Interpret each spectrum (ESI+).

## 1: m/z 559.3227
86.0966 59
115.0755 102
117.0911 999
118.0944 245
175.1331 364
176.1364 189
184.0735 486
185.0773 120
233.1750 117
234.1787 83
Tentatively the lipid LPC 20:5;O (C28H48NO8P, [M+H]+). What was isolated is the M+1 isotope of that ion. Retention time: 8.2 min.

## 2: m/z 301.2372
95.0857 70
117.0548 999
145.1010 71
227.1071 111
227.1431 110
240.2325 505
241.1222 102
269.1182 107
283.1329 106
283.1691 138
Low-mass fragments fit 117.0548 C5H9O3+, 95.0857 C7H11+. No formula scored well. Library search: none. Retention time: 9.1 min.

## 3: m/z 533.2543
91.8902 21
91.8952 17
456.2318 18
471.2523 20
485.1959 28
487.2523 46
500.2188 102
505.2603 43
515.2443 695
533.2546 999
Likely formula C33H32N4O3 ([M+H]+, ion C33H33N4O3+). Class: Tetrapyrroles and derivatives. Retention time: 11.2 min.
Peaks:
533.2546 precursor
515.2443 C33H31N4O2+
505.2603 C32H33N4O2+

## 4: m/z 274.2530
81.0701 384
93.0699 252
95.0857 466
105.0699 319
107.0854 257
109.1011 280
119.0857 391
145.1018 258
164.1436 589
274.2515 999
Likely formula C19H31N ([M+H]+, ion C19H32N+). Retention time: 8.8 min.
Peaks:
274.2515 precursor
164.1436 C11H18N+
145.1018 C11H13+
119.0857 C9H11+
109.1011 C8H13+
107.0854 C8H11+
105.0699 C8H9+
95.0857 C7H11+
93.0699 C7H9+
81.0701 C6H9+

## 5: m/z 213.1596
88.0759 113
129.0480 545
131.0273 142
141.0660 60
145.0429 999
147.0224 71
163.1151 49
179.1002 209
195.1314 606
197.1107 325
Low-mass fragments fit 141.0660 C6H9N2O2+, 88.0759 C4H10NO+. No formula scored well. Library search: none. Retention time: 13.0 min.

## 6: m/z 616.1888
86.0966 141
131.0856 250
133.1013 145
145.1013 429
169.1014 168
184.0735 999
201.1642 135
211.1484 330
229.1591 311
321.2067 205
Low-mass fragments fit 169.1014 C13H13+, 145.1013 C11H13+, 133.1013 C10H13+, 131.0856 C10H11+, 86.0966 C5H12N+. Formula candidates: C26H34NO16+ 0.44. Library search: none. Retention time: 9.5 min.

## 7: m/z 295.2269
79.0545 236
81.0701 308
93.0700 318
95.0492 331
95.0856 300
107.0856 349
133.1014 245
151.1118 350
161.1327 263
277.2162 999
Tentatively the lipid FA 18:3;O (C18H30O3, [M+H]+). Retention time: 10.4 min.
Peaks:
277.2162 C18H29O2+
161.1327 C12H17+
151.1118 C10H15O+
133.1014 C10H13+
107.0856 C8H11+
95.0856 C7H11+
95.0492 C6H7O+
93.0700 C7H9+
81.0701 C6H9+
79.0545 C6H7+

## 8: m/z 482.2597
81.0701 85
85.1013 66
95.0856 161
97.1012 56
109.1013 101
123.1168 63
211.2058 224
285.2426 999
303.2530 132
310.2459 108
Probably LPG 16:2, C22H41O9P, as [M+H]+. What was isolated is the M+1 isotope of that ion. Retention time: 9.9 min.

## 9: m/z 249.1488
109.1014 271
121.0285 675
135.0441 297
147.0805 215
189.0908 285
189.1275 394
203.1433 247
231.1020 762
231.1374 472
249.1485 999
Likely formula C15H20O3 ([M+H]+, ion C15H21O3+). Retention time: 7.7 min.
Peaks:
249.1485 precursor
231.1374 C15H19O2+
203.1433 C14H19O+
189.1275 C13H17O+
189.0908 C12H13O2+
147.0805 C10H11O+
135.0441 C8H7O2+
121.0285 C7H5O2+
109.1014 C8H13+

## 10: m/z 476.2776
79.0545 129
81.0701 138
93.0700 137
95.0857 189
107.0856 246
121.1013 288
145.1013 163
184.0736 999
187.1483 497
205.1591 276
Likely formula C23H42NO7P ([M+H]+, ion C23H43NO7P+). Class: Glycerophospholipids. Retention time: 8.3 min.
Peaks:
205.1591 C14H21O+
187.1483 C14H19+
184.0736 C5H15NO4P+
145.1013 C11H13+
121.1013 C9H13+
107.0856 C8H11+
95.0857 C7H11+
93.0700 C7H9+
81.0701 C6H9+
79.0545 C6H7+

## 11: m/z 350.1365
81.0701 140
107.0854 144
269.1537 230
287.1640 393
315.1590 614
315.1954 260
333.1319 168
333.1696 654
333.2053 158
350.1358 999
Ion formula C19H21NNaO4+; adduct and structure open. Another ion of the same compound would help confirm this. Retention time: 8.0 min.
Peaks:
350.1358 precursor
269.1537 C18H21O2+
107.0854 C8H11+
81.0701 C6H9+

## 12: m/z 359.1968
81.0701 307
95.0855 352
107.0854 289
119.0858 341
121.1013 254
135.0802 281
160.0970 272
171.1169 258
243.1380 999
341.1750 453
Ion formula C20H27N2O4+; adduct and structure open. A better scan would help confirm this. Retention time: 8.0 min.
Peaks:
243.1380 C16H19O2+
171.1169 C13H15+
160.0970 C7H14NO3+
135.0802 C9H11O+
121.1013 C9H13+
119.0858 C9H11+
107.0854 C8H11+
95.0855 C7H11+
81.0701 C6H9+

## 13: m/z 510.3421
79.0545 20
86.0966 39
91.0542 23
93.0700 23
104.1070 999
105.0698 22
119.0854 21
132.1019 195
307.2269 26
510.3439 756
[M+H]+ of C28H47NO7; probably LDGCC 18:4, CCC=CCC=CCC=CCC=CCCCCC(=O)OCC(O)COC(OCC[N+](C)(C)C)C(=O)[O-] or a near isomer. Class: Fatty Acyls. Retention time: 9.4 min.
Peaks:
510.3439 precursor
132.1019 C6H14NO2+
104.1070 C5H14NO+
Possible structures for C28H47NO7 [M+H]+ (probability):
LDGCC 18:4, CCC=CCC=CCC=CCC=CCCCCC(=O)OCC(O)COC(OCC[N+](C)(C)C)C(=O)[O-], p=76%
other, p=24%

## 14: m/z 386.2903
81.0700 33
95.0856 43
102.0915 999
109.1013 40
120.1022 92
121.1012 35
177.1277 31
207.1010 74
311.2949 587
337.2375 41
Ion formula probably C21H40NO5+. Retention time: 10.5 min.
Peaks:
337.2375 C20H33O4+
311.2949 C20H39O2+
207.1010 C12H15O3+
120.1022 C5H14NO2+
102.0915 C5H12NO+
95.0856 C7H11+
Possible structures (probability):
Carboprost, CCCCCC(C)(O)C=CC1C(O)CC(O)C1CC=CCCCC(=O)O as [M+NH4]+, p=24%
CCCCCCCC(=O)OC1(C(=O)OC)CC(C)(C)N(CCO)C(C)(C)C1 as [M+H]+, p=4%
15(S)-15-methyl Prostaglandin E1, CCCCCC(C)(O)C=CC1C(O)CC(=O)C1CCCCCCC(=O)O as [M+NH4]+, p=3%
other, p=69%

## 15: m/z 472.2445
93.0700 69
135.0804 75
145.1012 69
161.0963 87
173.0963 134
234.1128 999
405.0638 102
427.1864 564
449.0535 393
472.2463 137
Likely formula C25H33N3O6 ([M+H]+, ion C25H34N3O6+). A better scan would help confirm this. Retention time: 7.9 min.
Peaks:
472.2463 precursor
427.1864 C23H27N2O6+
234.1128 C13H16NO3+
173.0963 C12H13O+
161.0963 C11H13O+
145.1012 C11H13+
135.0804 C9H11O+
93.0700 C7H9+

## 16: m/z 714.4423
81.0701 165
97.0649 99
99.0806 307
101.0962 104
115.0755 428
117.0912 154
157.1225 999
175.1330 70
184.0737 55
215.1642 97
Ion formula probably C37H64NO12+. Retention time: 10.6 min.
Peaks:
215.1642 C12H23O3+
175.1330 C9H19O3+
157.1225 C9H17O2+
117.0912 C6H13O2+
115.0755 C6H11O2+
101.0962 C6H13O+
99.0806 C6H11O+
97.0649 C6H9O+
81.0701 C6H9+

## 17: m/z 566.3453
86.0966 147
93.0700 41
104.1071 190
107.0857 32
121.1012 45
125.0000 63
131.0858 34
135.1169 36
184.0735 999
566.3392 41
Tentatively the lipid PC 19:1;O (C27H52NO9P, [M+H]+). Retention time: 9.9 min.
Peaks:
566.3392 precursor
184.0735 C5H15NO4P+
125.0000 C2H6O4P+
121.1012 C9H13+
104.1071 C5H14NO+
93.0700 C7H9+
86.0966 C5H12N+

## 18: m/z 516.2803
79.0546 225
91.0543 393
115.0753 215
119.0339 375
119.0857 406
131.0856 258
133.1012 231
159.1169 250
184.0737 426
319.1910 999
Formula candidates: C25H42NO10+ 0.82. If C25H42NO10+: assigned ions: 319.1910 C19H27O4+, 159.1169 C12H15+, 133.1012 C10H13+, 131.0856 C10H11+, 119.0857 C9H11+, 119.0339 C4H7O4+, 115.0753 C6H11O2+, 91.0543 C7H7+, 79.0546 C6H7+. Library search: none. Retention time: 7.6 min.

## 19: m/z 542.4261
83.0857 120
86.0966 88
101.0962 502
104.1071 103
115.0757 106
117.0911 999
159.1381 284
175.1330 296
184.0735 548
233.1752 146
Low-mass fragments fit 159.1381 C9H19O2+, 117.0911 C6H13O2+, 115.0757 C6H11O2+, 104.1071 C5H14NO+, 101.0962 C6H13O+, 86.0966 C5H12N+, 83.0857 C6H11+. No formula scored well. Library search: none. Retention time: 10.1 min.

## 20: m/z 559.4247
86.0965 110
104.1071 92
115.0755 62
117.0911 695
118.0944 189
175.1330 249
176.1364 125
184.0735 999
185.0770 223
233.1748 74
Low-mass fragments fit 117.0911 C6H13O2+, 115.0755 C6H11O2+, 104.1071 C5H14NO+, 86.0965 C5H12N+. No formula scored well. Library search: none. Retention time: 8.2 min.

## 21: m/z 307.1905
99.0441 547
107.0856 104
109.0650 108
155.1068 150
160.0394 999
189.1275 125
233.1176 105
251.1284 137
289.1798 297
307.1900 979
Ion formula C18H27O4+; adduct and structure open. Retention time: 7.9 min.
Peaks:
307.1900 precursor
289.1798 C18H25O3+
251.1284 C14H19O4+
233.1176 C14H17O3+
189.1275 C13H17O+
155.1068 C9H15O2+
109.0650 C7H9O+
107.0856 C8H11+
99.0441 C5H7O2+

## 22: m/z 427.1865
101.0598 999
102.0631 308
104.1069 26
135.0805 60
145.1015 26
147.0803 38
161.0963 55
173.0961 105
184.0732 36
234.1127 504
Likely formula C23H26N2O6 ([M+H]+, ion C23H27N2O6+). Retention time: 7.9 min.
Peaks:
234.1127 C13H16NO3+
173.0961 C12H13O+
161.0963 C11H13O+
135.0805 C9H11O+
101.0598 C5H9O2+
Possible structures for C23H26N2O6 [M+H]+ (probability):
CC(C)(c1ccc(OCC2CNC(=O)O2)cc1)c1ccc(OCC2CNC(=O)O2)cc1, p=51%
CC(C)(c1ccc(OCC2COC(=N)O2)cc1)c1ccc(OCC2COC(=N)O2)cc1 (in silico), p=3%
other, p=46%

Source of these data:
Source given for the study: Ocean Environmental Samples
MS platform: Q Exactive
Method: Q Exactive
Study: 220420 EcoHABMBARI0421 EnvMetabOrbi
Keywords: Ocean
